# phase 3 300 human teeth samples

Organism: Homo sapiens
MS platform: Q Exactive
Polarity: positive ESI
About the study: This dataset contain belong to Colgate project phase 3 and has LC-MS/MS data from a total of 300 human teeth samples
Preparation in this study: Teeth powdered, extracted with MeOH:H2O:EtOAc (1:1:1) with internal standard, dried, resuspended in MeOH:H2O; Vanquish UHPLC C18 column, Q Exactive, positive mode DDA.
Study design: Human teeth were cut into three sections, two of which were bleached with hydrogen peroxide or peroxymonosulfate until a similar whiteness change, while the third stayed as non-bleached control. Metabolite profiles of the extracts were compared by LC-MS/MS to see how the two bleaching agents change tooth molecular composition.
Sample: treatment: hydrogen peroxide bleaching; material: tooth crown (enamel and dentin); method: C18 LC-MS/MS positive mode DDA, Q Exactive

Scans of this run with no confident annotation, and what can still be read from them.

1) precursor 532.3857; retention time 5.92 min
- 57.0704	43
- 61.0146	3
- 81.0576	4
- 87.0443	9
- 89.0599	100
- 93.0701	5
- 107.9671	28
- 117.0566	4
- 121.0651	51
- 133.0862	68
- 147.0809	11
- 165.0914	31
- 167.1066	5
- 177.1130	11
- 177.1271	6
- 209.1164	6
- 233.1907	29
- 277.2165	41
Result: [M+NH4]+ of C28H50O8, probably CC(C)(C)CC(C)(C)c1ccc(OCCOCCOCCOCCOCCOCCOCCO)cc1. Likely class: Benzene and substituted derivatives.
Assigned peaks: 57.0704 C4H9+ (*C(C)(C)C); 87.0443 C4H7O2+; 93.0701 C7H9+; 121.0651 C8H9O+; 147.0809 C10H11O+; 165.0914 C10H13O2+; 167.1066 C10H15O2+; 177.1271 C12H17O+; 233.1907 C16H25O+ (*CCOc1ccc(C(C)(C)CC(C)(C)C)cc1); 277.2165 C18H29O2+ (*CCOCCOc1ccc(C(C)(C)CC(C)(C)C)cc1)
Structure candidates for C28H50O8 [M+NH4]+, most likely first: CC(C)(C)CC(C)(C)c1ccc(OCCOCCOCCOCCOCCOCCOCCO)cc1: 78%; none of these: 22%

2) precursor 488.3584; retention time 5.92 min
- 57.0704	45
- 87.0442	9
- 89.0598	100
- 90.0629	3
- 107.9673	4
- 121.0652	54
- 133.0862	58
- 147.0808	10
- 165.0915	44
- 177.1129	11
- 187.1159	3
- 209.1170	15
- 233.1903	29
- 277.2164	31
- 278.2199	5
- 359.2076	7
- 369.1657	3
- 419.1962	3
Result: [M+NH4]+ of C26H46O7, probably CC(C)(C)CC(C)(C)c1ccc(OCCOCCOCCOCCOCCOCCO)cc1. Likely class: Benzene and substituted derivatives.
Assigned peaks: 57.0704 C4H9+ (*C(C)(C)C); 87.0442 C4H7O2+; 121.0652 C8H9O+; 147.0808 C10H11O+; 165.0915 C10H13O2+; 209.1170 C12H17O3+; 233.1903 C16H25O+ (*CCOc1ccc(C(C)(C)CC(C)(C)C)cc1); 359.2076 C18H31O7+ (*c1ccc(OCCOCCOCCOCCOCCOCCO)cc1)
Structure candidates for C26H46O7 [M+NH4]+, most likely first: CC(C)(C)CC(C)(C)c1ccc(OCCOCCOCCOCCOCCOCCO)cc1: 77%; none of these: 23%

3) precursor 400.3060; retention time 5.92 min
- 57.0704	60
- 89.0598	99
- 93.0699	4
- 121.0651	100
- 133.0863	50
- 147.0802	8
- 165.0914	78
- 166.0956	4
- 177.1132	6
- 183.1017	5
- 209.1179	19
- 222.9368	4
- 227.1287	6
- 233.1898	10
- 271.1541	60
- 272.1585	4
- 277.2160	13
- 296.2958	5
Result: [M+NH4]+ of C22H38O5, probably Triton X-45(n=4), CC(C)(C)CC(C)(C)c1ccc(OCCOCCOCCOCCO)cc1. Likely class: Benzene and substituted derivatives.
Assigned peaks: 57.0704 C4H9+ (*C(C)(C)C); 121.0651 C8H9O+; 147.0802 C10H11O+; 165.0914 C10H13O2+; 183.1017 C10H15O3+; 209.1179 C12H17O3+ (loss of C10H25NO2); 227.1287 C12H19O4+ (loss of C10H23NO); 271.1541 C14H23O5+ (*c1ccc(OCCOCCOCCOCCO)cc1); 296.2958 C19H38NO+ (loss of C3H4O4)
Structure candidates for C22H38O5 [M+NH4]+, most likely first: Triton X-45(n=4), CC(C)(C)CC(C)(C)c1ccc(OCCOCCOCCOCCO)cc1: 79%; none of these: 21%

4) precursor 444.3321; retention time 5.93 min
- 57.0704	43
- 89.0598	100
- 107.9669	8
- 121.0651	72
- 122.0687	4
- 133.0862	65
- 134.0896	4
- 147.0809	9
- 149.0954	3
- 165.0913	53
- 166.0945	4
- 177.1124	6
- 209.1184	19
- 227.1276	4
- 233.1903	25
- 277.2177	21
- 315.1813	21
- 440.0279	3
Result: [M+NH4]+ of C24H42O6, probably CC(C)(C)CC(C)(C)c1ccc(OCCOCCOCCOCCOCCO)cc1.
Assigned peaks: 57.0704 C4H9+ (*C(C)(C)C); 121.0651 C8H9O+; 147.0809 C10H11O+; 165.0913 C10H13O2+; 209.1184 C12H17O3+; 233.1903 C16H25O+ (*CCOc1ccc(C(C)(C)CC(C)(C)C)cc1); 315.1813 C16H27O6+ (*c1ccc(OCCOCCOCCOCCOCCO)cc1)
Structure candidates for C24H42O6 [M+NH4]+, most likely first: CC(C)(C)CC(C)(C)c1ccc(OCCOCCOCCOCCOCCO)cc1: 75%; none of these: 25%

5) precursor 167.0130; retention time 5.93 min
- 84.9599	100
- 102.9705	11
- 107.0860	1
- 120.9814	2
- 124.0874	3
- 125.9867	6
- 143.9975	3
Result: Reads as inorganic or metal-containing ion.

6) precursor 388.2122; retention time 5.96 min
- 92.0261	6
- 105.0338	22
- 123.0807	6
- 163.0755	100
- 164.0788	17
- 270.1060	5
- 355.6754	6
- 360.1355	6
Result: Ion formula probably C22H30NO5+.
Assigned peaks: 105.0338 C7H5O+; 123.0807 C8H11O+; 163.0755 C10H11O2+

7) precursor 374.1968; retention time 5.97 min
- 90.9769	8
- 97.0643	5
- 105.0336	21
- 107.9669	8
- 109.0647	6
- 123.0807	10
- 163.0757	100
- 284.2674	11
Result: Ion C21H28NO5+, likely [M+NH4]+ of C21H24O5; structure open. Likely class: Benzene and substituted derivatives.
Assigned peaks: 97.0643 C6H9O+; 105.0336 C7H5O+; 109.0647 C7H9O+; 123.0807 C8H11O+; 163.0757 C10H11O2+
Structure candidates for C21H24O5 [M+NH4]+, most likely first: CC(COC(C)C(C)OC(=O)c1ccccc1)OC(=O)c1ccccc1 (in silico): 16%; none of these: 84%

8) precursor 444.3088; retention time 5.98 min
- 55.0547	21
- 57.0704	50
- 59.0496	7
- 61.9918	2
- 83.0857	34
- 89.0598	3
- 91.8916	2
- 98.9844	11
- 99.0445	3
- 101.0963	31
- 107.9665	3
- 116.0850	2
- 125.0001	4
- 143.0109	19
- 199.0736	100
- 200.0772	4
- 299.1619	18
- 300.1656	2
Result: Ion C20H47NO7P+, likely [M+NH4]+ of C20H43O7P; structure open.
Assigned peaks: 55.0547 C4H7+; 57.0704 C4H9+; 59.0496 C3H7O+; 83.0857 C6H11+; 98.9844 H4O4P+; 101.0963 C6H13O+; 125.0001 C2H6O4P+; 143.0109 C2H8O5P+; 199.0736 C6H16O5P+; 299.1619 C12H28O6P+ (loss of C8H19NO)

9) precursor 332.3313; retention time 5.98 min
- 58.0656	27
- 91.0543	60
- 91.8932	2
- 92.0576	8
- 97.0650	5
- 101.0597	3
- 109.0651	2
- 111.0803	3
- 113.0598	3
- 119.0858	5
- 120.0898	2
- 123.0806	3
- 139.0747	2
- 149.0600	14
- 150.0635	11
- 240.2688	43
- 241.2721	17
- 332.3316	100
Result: Composition C23H42N+; not identified further. Likely class: Benzene and substituted derivatives. A better scan would help confirm this.
Assigned peaks: 58.0656 C3H8N+; 91.0543 C7H7+; 119.0858 C9H11+; 240.2688 C16H34N+ (loss of C7H8); 332.3316 C23H42N+ (precursor)

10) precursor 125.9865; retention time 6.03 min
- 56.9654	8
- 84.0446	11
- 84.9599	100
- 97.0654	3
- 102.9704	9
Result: Reads as calcium adduct ion (CaC3H4NO2+).

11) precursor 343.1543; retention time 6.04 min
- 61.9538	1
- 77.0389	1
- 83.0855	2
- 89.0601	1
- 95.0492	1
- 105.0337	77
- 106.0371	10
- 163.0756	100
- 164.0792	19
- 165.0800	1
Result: [M+H]+ of C20H22O5; best candidate, uncertain: Di(propylene glycol) dibenzoate, CC(COCC(C)OC(=O)c1ccccc1)OC(=O)c1ccccc1. Likely class: Benzene and substituted derivatives.
Assigned peaks: 105.0337 C7H5O+; 163.0756 C10H11O2+ (loss of C10H12O3)
Structure candidates for C20H22O5 [M+H]+, most likely first: Di(propylene glycol) dibenzoate, CC(COCC(C)OC(=O)c1ccccc1)OC(=O)c1ccccc1: 61%; 2-(2-benzoyloxypropoxy)propyl benzoate, CC(COC(=O)c1ccccc1)OCC(C)OC(=O)c1ccccc1: 11%; 3-(3-benzoyloxypropoxy)propyl benzoate, O=C(OCCCOCCCOC(=O)c1ccccc1)c1ccccc1: 10%; 2-(1-benzoyloxypropan-2-yloxy)propyl benzoate, CC(COC(=O)c1ccccc1)OC(C)COC(=O)c1ccccc1: 9%; none of these: 9%

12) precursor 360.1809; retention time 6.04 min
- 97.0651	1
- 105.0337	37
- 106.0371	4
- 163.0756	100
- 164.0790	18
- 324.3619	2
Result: [M+NH4]+ of C20H22O5; best candidate, uncertain: Di(propylene glycol) dibenzoate, CC(COCC(C)OC(=O)c1ccccc1)OC(=O)c1ccccc1. Likely class: Benzene and substituted derivatives.
Assigned peaks: 105.0337 C7H5O+; 163.0756 C10H11O2+ (loss of C10H15NO3)
Structure candidates for C20H22O5 [M+NH4]+, most likely first: Di(propylene glycol) dibenzoate, CC(COCC(C)OC(=O)c1ccccc1)OC(=O)c1ccccc1: 63%; 2-(2-benzoyloxypropoxy)propyl benzoate, CC(COC(=O)c1ccccc1)OCC(C)OC(=O)c1ccccc1: 14%; 2-(1-benzoyloxypropan-2-yloxy)propyl benzoate, CC(COC(=O)c1ccccc1)OC(C)COC(=O)c1ccccc1: 6%; 3-(3-benzoyloxypropoxy)propyl benzoate, O=C(OCCCOCCCOC(=O)c1ccccc1)c1ccccc1: 4%; none of these: 13%

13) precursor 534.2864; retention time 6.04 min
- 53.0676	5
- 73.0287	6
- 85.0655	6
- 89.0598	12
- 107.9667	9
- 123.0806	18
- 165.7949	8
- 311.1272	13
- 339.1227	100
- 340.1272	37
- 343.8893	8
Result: Low-mass fragments fit 123.0806 C8H11O+, 89.0598 C4H9O2+, 85.0655 C5H9O+, 73.0287 C3H5O2+. No confident formula. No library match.

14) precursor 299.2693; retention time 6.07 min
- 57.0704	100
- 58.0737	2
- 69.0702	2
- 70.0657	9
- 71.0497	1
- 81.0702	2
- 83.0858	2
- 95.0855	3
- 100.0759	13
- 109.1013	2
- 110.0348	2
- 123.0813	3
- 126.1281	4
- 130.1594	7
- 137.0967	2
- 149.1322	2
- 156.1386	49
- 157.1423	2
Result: Ion C17H35N2O2+, likely [M+H]+ of C17H34N2O2; structure open.
Assigned peaks: 57.0704 C4H9+; 70.0657 C4H8N+; 100.0759 C5H10NO+ (loss of C12H25NO); 126.1281 C8H16N+ (loss of C9H19NO2); 130.1594 C8H20N+ (loss of C9H15NO2); 156.1386 C9H18NO+ (loss of C8H17NO)

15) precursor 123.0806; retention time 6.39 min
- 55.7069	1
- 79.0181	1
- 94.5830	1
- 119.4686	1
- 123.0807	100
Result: Composition C8H11O+; not identified further. A better scan would help confirm this.
